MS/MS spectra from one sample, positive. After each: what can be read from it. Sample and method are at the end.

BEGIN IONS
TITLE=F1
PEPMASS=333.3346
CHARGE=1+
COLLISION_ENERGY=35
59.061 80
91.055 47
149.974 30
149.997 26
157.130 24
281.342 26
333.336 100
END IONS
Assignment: Tentative composition C23H42N+. The selected precursor is its M+1 isotope peak. The spectrum may be mixed. Retention time: 160 s.

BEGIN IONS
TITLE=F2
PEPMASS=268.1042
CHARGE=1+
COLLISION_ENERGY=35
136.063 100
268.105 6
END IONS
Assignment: Likely Adenosine, Nc1ncnc2c1ncn2C1OC(CO)C(O)C1O (C10H13N5O4, [M+H]+). A better scan would help confirm this. Confidence 0.73. Retention time: 160 s.
Candidates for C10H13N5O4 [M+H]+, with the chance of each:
  Adenosine, Nc1ncnc2c1ncn2C1OC(CO)C(O)C1O 73%
  something else 27%
Peak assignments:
  268.105 = precursor
  136.063 = C5H6N5+ protonated adenine

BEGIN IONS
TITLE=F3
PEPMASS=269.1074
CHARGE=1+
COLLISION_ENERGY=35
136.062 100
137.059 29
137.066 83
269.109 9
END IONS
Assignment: Likely Adenosine, Nc1ncnc2c1ncn2C1OC(CO)C(O)C1O (C10H13N5O4, [M+H]+). The selected precursor is its M+1 isotope peak. Confidence 0.73. Retention time: 161 s.

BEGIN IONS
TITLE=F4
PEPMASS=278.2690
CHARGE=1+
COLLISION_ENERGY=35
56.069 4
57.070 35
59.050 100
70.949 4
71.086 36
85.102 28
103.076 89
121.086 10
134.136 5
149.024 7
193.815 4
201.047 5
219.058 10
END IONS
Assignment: [M+NH4]+ of C15H32O3; a weak lead is 1-[2-(2-methoxyethoxy)ethoxy]decane, CCCCCCCCCCOCCOCCOC or something close to it. Likely class: Organooxygen compounds. Confidence 0.52. Retention time: 161 s.
Candidates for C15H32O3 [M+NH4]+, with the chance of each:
  1-[2-(2-methoxyethoxy)ethoxy]decane, CCCCCCCCCCOCCOCCOC 52%
  2-(1-decoxypropan-2-yloxy)ethanol, CCCCCCCCCCOCC(C)OCCO 4%
  something else 44%
Peak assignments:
  121.086 = C5H13O3+
  103.076 = C5H11O2+
  85.102 = C6H13+
  71.086 = C5H11+
  59.050 = C3H7O+
  57.070 = C4H9+

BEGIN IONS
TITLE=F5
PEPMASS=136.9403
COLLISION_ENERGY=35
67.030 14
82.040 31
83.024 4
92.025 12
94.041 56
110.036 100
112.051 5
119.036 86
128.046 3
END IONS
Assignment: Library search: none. Formula: undetermined. The spectrum may be mixed. Retention time: 161 s.

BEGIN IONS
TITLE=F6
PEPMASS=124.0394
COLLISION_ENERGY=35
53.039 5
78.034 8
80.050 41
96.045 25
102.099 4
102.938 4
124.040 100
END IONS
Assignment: [M+H]+ of C6H5NO2; probably nicotinic acid, O=C(O)c1cccnc1 or a near isomer. Likely class: Pyridines and derivatives. Confidence 0.73. Retention time: 161 s.
Candidates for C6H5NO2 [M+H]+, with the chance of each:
  nicotinic acid, O=C(O)c1cccnc1 47%
  Isonicotinic acid, O=C(O)c1ccncc1 7%
  1,4-dihydrofuro[3,4-b]pyrrol-6-one, O=C1OCc2cc[nH]c21 3%
  something else 43%
Peak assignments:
  124.040 = precursor
  96.045 = C5H6NO+ loss of CO
  80.050 = C5H6N+ loss of CO2
  78.034 = C5H4N+ loss of CH2O2
  53.039 = C4H5+ loss of C2HNO2

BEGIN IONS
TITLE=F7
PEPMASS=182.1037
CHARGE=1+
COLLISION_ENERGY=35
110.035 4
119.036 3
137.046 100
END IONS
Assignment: Tentative composition C7H12N5O+. Confidence 0.68. Retention time: 162 s.
Peak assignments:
  137.046 = C5H5N4O+ loss of C2H7N
  110.035 = C4H4N3O+ loss of C3H8N2

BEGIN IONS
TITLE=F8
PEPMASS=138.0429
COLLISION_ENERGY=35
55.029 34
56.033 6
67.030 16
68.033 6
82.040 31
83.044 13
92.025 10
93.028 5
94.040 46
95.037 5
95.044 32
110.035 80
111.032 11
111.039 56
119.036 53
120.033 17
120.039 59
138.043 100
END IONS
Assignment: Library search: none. Formula: undetermined. The spectrum may be mixed. Retention time: 162 s.

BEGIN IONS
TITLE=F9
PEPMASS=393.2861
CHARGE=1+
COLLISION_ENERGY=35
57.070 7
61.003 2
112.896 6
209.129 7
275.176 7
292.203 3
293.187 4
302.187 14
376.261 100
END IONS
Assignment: [M+NH4]+ of C21H33N3O3; a weak lead is CC(C)(C)C(=O)Nc1cc(NC(=O)C(C)(C)C)cc(NC(=O)C(C)(C)C)c1 or something close to it. Likely class: Benzene and substituted derivatives. Confidence 0.51. Retention time: 162 s.
Candidates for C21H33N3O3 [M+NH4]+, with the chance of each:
  CC(C)(C)C(=O)Nc1cc(NC(=O)C(C)(C)C)cc(NC(=O)C(C)(C)C)c1 36%
  something else 64%
Peak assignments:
  376.261 = C21H34N3O3+ loss of NH3
  275.176 = C16H23N2O2+
  209.129 = C11H17N2O2+
  57.070 = C4H9+

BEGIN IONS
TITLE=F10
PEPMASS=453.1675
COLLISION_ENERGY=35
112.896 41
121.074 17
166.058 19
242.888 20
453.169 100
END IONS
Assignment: Tentative composition C24H30KO6+. Another ion of the same compound would help confirm this. Retention time: 163 s.

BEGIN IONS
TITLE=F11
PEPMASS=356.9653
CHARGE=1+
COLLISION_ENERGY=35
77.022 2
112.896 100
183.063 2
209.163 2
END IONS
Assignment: Likely inorganic or metal-containing ion. Confidence 0.65. Retention time: 163 s.

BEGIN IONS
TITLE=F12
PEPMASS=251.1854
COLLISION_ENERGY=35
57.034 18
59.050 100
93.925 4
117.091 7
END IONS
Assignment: [M+H]+ of C12H26O5; a weak lead is Tetrapropylene glycol, CC(O)COC(C)COC(C)COC(C)CO or something close to it. Likely class: Organooxygen compounds. Confidence 0.51. Retention time: 163 s.
Candidates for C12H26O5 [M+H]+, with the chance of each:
  Tetrapropylene glycol, CC(O)COC(C)COC(C)COC(C)CO 38%
  CC(O)COCC(C)OC(C)COCC(C)O 7%
  1-[2-[2-(2-hydroxypropoxy)propoxy]propoxy]propan-2-ol, CC(O)COCC(C)OCC(C)OCC(C)O 6%
  3-[3-[3-(3-hydroxypropoxy)propoxy]propoxy]propan-1-ol, OCCCOCCCOCCCOCCCO 4%
  something else 45%
Peak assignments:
  117.091 = C6H13O2+
  59.050 = C3H7O+
  57.034 = C3H5O+

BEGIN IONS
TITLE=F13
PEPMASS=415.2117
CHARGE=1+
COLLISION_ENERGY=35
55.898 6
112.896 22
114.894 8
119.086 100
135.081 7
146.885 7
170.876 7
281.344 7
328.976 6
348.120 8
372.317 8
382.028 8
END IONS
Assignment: Tentative composition C24H31O6+. Confidence 0.79. Retention time: 163 s.
Candidates, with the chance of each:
  CCc1ccc(C2OC3COC(c4ccc(CC)cc4)OC3C(C(O)CO)O2)cc1 as [M+H]+ 24%
  Schizandrin, COc1cc2c(c(OC)c1OC)-c1c(cc(OC)c(OC)c1OC)CC(C)(O)C(C)C2 as [M+H-H2O]+ 20%
  Dimethyldibenzylidene sorbitol, Cc1ccc(C2OC3COC(c4ccc(C)c(C)c4)OC3C(C(O)CO)O2)cc1C as [M+H]+ 16%
  something else 40%
Peak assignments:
  135.081 = C9H11O+
  119.086 = C9H11+

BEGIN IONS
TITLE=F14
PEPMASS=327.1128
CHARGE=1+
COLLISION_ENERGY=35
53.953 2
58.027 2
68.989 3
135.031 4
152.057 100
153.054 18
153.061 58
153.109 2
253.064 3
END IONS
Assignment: Tentative composition C12H16N5O6+. The selected precursor is its M+1 isotope peak. Confidence 0.70. Retention time: 163 s.

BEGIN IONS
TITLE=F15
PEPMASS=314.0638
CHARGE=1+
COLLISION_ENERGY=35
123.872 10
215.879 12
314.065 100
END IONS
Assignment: Ion formula C11H17KNO7+; adduct and structure open. Another ion of the same compound would help confirm this. Retention time: 163 s.

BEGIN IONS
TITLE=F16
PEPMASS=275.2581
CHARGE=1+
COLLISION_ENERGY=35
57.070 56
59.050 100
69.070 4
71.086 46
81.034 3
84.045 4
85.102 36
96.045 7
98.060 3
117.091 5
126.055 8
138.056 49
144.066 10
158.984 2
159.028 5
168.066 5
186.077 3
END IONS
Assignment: C16H35O3+; most likely C16H34O3 as [M+H]+. No structure assigned. Confidence 0.71. Retention time: 164 s.
Candidates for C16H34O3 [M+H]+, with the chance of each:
  1-(1-decoxypropan-2-yloxy)propan-2-ol, CCCCCCCCCCOCC(C)OCC(C)O 34%
  2-(2-decoxypropoxy)propan-1-ol, CCCCCCCCCCOC(C)COC(C)CO 6%
  something else 60%
Peak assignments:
  117.091 = C6H13O2+
  85.102 = C6H13+
  71.086 = C5H11+
  69.070 = C5H9+
  59.050 = C3H7O+
  57.070 = C4H9+

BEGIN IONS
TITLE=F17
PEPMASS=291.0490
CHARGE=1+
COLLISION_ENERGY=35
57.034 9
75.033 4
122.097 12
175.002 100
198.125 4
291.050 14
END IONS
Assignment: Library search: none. Tentative formulas, best first: C8H12N4O6P+ 0.78. Top candidate: [M+H]+ of C8H11N4O6P. Retention time: 164 s.

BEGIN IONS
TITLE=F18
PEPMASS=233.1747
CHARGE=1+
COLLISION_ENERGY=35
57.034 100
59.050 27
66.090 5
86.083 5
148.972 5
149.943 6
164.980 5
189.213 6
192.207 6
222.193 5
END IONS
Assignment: Tentative composition C12H25O4+. Confidence 0.90. Retention time: 165 s.
Peak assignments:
  59.050 = C3H7O+
  57.034 = C3H5O+

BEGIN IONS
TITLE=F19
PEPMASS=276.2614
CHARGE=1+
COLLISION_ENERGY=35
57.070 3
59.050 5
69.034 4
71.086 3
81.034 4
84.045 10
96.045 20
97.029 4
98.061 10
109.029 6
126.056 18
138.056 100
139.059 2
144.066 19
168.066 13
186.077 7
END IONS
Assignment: Tentative composition C16H35O3+. The selected precursor is its M+1 isotope peak. The spectrum may be mixed. Retention time: 165 s.

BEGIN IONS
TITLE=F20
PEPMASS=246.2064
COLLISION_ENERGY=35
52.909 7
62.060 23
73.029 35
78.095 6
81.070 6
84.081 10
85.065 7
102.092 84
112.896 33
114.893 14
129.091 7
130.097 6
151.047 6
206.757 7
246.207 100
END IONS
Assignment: Tentative composition C13H28NO3+. Confidence 0.68. Retention time: 165 s.
Candidates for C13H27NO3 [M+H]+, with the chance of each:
  CC1(C)CC(OCCO)CC(C)(C)N1CCO 43%
  1,3-bis(2-hydroxyethyl)-2,2,6,6-tetramethylpiperidin-4-ol, CC1(C)CC(O)C(CCO)C(C)(C)N1CCO 3%
  something else 54%
Peak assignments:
  246.207 = precursor
  129.091 = C7H13O2+
  102.092 = C5H12NO+
  85.065 = C5H9O+
  84.081 = C5H10N+
  81.070 = C6H9+
  73.029 = C3H5O2+
  62.060 = C2H8NO+

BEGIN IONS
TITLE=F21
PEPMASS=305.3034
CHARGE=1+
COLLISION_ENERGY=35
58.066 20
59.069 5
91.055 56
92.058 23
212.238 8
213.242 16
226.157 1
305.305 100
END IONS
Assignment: Ion formula C21H38N+; adduct and structure open. Likely class: Benzene and substituted derivatives. The selected precursor is its M+1 isotope peak. Confidence 0.98. Retention time: 166 s.

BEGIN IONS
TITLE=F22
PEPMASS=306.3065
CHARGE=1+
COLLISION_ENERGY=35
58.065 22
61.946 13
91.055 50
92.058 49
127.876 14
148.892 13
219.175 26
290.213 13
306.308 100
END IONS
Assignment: Tentative composition C21H38N+. The selected precursor is its M+2 isotope peak. Retention time: 166 s.

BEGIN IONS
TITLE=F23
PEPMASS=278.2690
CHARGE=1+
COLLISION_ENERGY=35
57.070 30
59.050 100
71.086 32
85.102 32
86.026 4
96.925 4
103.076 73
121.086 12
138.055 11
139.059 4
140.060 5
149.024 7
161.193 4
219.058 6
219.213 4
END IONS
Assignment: [M+NH4]+ of C15H32O3; a weak lead is 1-[2-(2-methoxyethoxy)ethoxy]decane, CCCCCCCCCCOCCOCCOC or something close to it. Likely class: Organooxygen compounds. Confidence 0.52. Retention time: 166 s.
Candidates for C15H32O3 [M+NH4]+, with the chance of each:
  1-[2-(2-methoxyethoxy)ethoxy]decane, CCCCCCCCCCOCCOCCOC 52%
  2-(1-decoxypropan-2-yloxy)ethanol, CCCCCCCCCCOCC(C)OCCO 4%
  something else 44%
Peak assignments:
  121.086 = C5H13O3+
  103.076 = C5H11O2+
  85.102 = C6H13+
  71.086 = C5H11+
  59.050 = C3H7O+
  57.070 = C4H9+

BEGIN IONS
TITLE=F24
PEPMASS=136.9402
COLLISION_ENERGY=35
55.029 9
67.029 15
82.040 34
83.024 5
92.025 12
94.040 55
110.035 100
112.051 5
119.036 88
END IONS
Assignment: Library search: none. Formula: undetermined. The spectrum may be mixed. Retention time: 167 s.

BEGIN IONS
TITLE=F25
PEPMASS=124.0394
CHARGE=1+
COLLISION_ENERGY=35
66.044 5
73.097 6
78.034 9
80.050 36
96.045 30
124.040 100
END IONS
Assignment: [M+H]+ of C6H5NO2; a weak lead is nicotinic acid, O=C(O)c1cccnc1 or something close to it. Confidence 0.52. Retention time: 167 s.
Candidates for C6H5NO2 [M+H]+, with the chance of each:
  nicotinic acid, O=C(O)c1cccnc1 48%
  Isonicotinic acid, O=C(O)c1ccncc1 17%
  something else 35%
Peak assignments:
  124.040 = precursor
  96.045 = C5H6NO+ loss of CO
  80.050 = C5H6N+ loss of CO2
  78.034 = C5H4N+ loss of CH2O2

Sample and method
Organism: Vibrio cholerae
Mass spectrometer: Thermo Fusion Orbitrap
Study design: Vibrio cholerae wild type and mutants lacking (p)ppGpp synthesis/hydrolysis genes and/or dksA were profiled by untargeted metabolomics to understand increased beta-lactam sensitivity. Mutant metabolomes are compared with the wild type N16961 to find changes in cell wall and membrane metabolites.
Strain: N16961 background
Material: bacterial cells
Method: hilic pos
This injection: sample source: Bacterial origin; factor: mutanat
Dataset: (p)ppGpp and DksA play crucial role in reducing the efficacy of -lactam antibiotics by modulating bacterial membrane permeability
